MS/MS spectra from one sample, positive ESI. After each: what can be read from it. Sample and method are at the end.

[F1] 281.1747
57.0705:0.32 (C4H9+) | 71.0865:0.05 (C5H11+) | 83.0860:0.05 (C6H11+ (C10H14O4 lost)) | 95.0862:0.06 (C7H11+ (C9H14O4 lost)) | 109.1020:0.06 (C8H13+ (C8H12O4 lost)) | 137.0953:0.06 | 165.0914:0.18 (C10H13O2+ (C6H12O2 lost)) | 165.1277:0.12 (C11H17O+ (C5H8O3 lost)) | 189.1278:0.05 (C13H17O+ (C3H8O3 lost)) | 193.0863:0.05 (C11H13O3+ (C5H12O lost)) | 207.1378:0.66 (C13H19O2+ (C3H6O2 lost)) | 221.1325:0.06 | 249.1482:1.00 | 263.1072:0.06
Annotation: Composition C16H25O4+; not identified further. Confidence 1.00. Elutes at 539 s.

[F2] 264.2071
53.9547:0.05 | 58.0658:0.10 (C3H8N+) | 85.1017:0.09 (C6H13+ (C9H13N3O lost)) | 128.1073:1.00 (C7H14NO+ (C8H12N2 lost)) | 158.9204:0.05 | 159.1536:0.05 | 191.0687:0.05 | 264.2059:0.07 (C15H26N3O+ precursor)
Annotation: Likely formula C15H25N3O ([M+H]+, ion C15H26N3O+). Confidence 0.88. Elutes at 423 s.

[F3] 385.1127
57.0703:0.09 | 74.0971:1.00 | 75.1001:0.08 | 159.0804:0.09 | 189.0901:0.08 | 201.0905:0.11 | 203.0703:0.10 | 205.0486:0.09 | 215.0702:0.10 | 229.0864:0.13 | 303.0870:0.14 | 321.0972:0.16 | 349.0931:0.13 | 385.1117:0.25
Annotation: Losses from the precursor: 2 H2O to 349.0931, CH2O2 + H2O to 321.0972. Small ions: 74.0971 C4H12N+, 57.0703 C4H9+. No confident formula. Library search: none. Elutes at 131 s.

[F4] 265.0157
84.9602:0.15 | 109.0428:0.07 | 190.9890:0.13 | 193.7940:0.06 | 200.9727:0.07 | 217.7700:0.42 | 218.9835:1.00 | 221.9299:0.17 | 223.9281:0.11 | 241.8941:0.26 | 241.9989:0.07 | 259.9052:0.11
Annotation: Reads as inorganic or metal-containing ion. Confidence 0.65. Elutes at 839 s.

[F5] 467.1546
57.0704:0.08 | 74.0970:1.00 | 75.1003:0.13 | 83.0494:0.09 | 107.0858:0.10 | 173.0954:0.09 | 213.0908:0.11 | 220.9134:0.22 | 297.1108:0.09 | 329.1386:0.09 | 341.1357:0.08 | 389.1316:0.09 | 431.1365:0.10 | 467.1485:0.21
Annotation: Small ions: 107.0858 C8H11+, 83.0494 C5H7O+, 74.0970 C4H12N+, 57.0704 C4H9+. No confident formula. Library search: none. Elutes at 218 s.

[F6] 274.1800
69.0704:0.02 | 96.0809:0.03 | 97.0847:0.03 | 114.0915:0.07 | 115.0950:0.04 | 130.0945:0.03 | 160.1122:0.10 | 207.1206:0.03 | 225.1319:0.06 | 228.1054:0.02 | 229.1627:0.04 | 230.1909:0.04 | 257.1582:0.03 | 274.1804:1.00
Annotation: Likely formula C17H23NO2 ([M+H]+, ion C17H24NO2+). Elutes at 206 s.

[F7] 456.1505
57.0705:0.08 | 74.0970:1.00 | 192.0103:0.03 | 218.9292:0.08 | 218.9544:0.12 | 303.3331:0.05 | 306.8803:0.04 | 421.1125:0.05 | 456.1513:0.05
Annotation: Small ions: 74.0970 C4H12N+, 57.0705 C4H9+. No confident formula. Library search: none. Elutes at 129 s.

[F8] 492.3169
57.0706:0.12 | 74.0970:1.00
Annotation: Small ions: 74.0970 C4H12N+. Formula candidates: C24H46NO9+, score 0.40. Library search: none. Elutes at 409 s.

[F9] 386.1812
57.0705:0.10 (C4H9+) | 74.0971:1.00 | 173.0945:0.03 | 213.1273:0.03 | 217.0844:0.03 | 241.1217:0.03 | 245.1166:0.03 | 259.1317:0.04 | 261.1485:0.03 | 287.1271:0.06 | 305.1375:0.08 | 323.1486:0.06 | 333.1317:0.05 | 351.1430:0.07
Annotation: Tentative composition C18H28NO8+. This ion alone may not settle the call. Confidence 0.88. Elutes at 277 s.

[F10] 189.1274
105.0703:0.11 (C8H9+ (C5H8O lost)) | 107.0606:0.05 | 119.0855:0.19 (C9H11+ (C4H6O lost)) | 127.8971:0.05 | 133.1011:0.15 (C10H13+ (C3H4O lost)) | 143.0859:0.12 (C11H11+ (C2H6O lost)) | 145.1010:0.09 (C11H13+ (C2H4O lost)) | 147.1164:0.16 (C11H15+ (C2H2O lost)) | 161.0962:0.11 (C11H13O+ (C2H4 lost)) | 171.1171:0.23 (C13H15+ (H2O lost)) | 174.7977:0.05 | 189.1277:1.00 (C13H17O+ precursor)
Annotation: Likely formula C13H16O ([M+H]+, ion C13H17O+). Confidence 0.90. Elutes at 564 s.

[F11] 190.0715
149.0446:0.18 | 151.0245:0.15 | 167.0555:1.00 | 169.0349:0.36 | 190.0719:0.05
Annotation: Reads as siloxane background ion. Confidence 0.95. Elutes at 610 s.

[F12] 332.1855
74.0970:0.13 (C4H12N+) | 98.0605:0.04 (C5H8NO+) | 119.0857:0.03 (C9H11+) | 124.0760:0.09 (C7H10NO+) | 142.0866:0.12 (C7H12NO2+ (C12H14O2 lost)) | 219.0309:0.07 | 219.0567:0.04 | 258.1198:0.03 | 272.0934:0.03 | 272.1296:0.03 (C16H18NO3+ (C3H8O lost)) | 286.1469:0.04 | 286.1800:0.03 | 314.1403:0.04 | 332.1858:1.00 (C19H26NO4+ precursor)
Annotation: Tentative composition C19H26NO4+. Confidence 0.88. Elutes at 255 s.

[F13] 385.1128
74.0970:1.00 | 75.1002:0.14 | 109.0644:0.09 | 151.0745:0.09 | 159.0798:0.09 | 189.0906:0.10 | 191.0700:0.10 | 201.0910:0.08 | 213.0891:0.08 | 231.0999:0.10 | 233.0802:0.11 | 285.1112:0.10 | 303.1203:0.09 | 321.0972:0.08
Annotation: Small ions: 74.0970 C4H12N+. No confident formula. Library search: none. Elutes at 182 s.

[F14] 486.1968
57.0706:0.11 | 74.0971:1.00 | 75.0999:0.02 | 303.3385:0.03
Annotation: Small ions: 74.0971 C4H12N+. Formula candidates: C22H32NO11+, score 0.46. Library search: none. Elutes at 206 s.

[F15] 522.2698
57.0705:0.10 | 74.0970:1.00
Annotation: Small ions: 74.0970 C4H12N+, 57.0705 C4H9+. Formula candidates: C27H40NO9+, score 0.67. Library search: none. Elutes at 348 s.

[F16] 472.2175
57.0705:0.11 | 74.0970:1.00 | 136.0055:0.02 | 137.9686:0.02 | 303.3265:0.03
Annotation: Small ions: 74.0970 C4H12N+, 57.0705 C4H9+. Formula candidates: C22H34NO10+, score 0.78. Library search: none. Elutes at 170 s.

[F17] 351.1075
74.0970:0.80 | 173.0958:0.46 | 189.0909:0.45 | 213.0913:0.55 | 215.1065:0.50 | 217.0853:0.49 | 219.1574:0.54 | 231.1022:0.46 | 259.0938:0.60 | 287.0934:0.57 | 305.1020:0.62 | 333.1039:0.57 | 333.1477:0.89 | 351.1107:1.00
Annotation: Likely formula C17H18O8 ([M+H]+, ion C17H19O8+). Elutes at 157 s.

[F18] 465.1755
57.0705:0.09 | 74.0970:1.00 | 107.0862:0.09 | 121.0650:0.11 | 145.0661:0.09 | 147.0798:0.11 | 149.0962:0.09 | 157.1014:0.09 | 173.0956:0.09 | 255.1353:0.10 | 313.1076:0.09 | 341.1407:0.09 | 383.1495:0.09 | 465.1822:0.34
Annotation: Small ions: 157.1014 C12H13+, 149.0962 C10H13O+, 121.0650 C8H9O+, 107.0862 C8H11+, 74.0970 C4H12N+, 57.0705 C4H9+. No confident formula. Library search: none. Elutes at 254 s.

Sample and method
Source given for the study: environmental samples
Mass spectrometer: Q Exactive
Method: LC-MS/MS positive mode, Q Exactive
Material: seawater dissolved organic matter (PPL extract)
Setting: CTD cast seawater
Data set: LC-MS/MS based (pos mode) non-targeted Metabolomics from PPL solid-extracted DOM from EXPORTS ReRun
Tags: dom, EXPORTS, Marine Metabolomics
